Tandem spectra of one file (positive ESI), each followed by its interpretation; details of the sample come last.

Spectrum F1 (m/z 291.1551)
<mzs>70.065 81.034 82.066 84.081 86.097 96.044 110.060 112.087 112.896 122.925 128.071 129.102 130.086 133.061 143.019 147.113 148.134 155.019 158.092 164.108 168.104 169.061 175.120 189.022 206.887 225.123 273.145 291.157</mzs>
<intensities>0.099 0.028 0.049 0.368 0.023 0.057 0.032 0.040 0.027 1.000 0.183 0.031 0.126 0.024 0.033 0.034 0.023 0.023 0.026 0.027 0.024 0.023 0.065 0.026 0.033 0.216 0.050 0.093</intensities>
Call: Composition C12H23N2O6+; not identified further. Much of the strong signal is not assigned to this ion. Elutes at 0.3 min.

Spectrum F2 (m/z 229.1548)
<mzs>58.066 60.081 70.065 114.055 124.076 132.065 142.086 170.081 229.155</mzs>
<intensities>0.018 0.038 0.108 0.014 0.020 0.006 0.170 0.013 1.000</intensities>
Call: [M]+ of C11H21N2O3, probably Tmap, CC(C(=O)N1CCCC1C(=O)[O-])[N+](C)(C)C. Class: Carboxylic acids and derivatives. Elutes at 0.3 min.
Assigned peaks: 229.155 precursor | 170.081 C8H12NO3+ | 142.086 C7H12NO2+ | 124.076 C7H10NO+ | 114.055 C5H8NO2+ | 70.065 C4H8N+ pyrrolinium (proline/pyrrolidine immonium) | 60.081 C3H10N+ protonated trimethylamine | 58.066 C3H8N+
Possible structures for C11H20N2O3 [M]+ (probability): Tmap, CC(C(=O)N1CCCC1C(=O)[O-])[N+](C)(C)C: 0.71 | none of these: 0.29

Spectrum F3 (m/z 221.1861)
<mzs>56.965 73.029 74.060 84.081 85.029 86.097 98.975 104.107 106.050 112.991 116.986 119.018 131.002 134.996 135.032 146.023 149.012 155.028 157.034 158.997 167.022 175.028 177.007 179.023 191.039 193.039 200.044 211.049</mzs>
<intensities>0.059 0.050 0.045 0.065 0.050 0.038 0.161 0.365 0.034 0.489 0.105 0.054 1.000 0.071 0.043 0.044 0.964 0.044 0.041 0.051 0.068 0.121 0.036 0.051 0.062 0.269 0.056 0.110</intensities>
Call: By mass alone: 104.107 C5H14NO+. Elutes at 0.3 min.

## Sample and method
Source given for the study: environmental samples
Mass spectrometer: Q Exactive
Method: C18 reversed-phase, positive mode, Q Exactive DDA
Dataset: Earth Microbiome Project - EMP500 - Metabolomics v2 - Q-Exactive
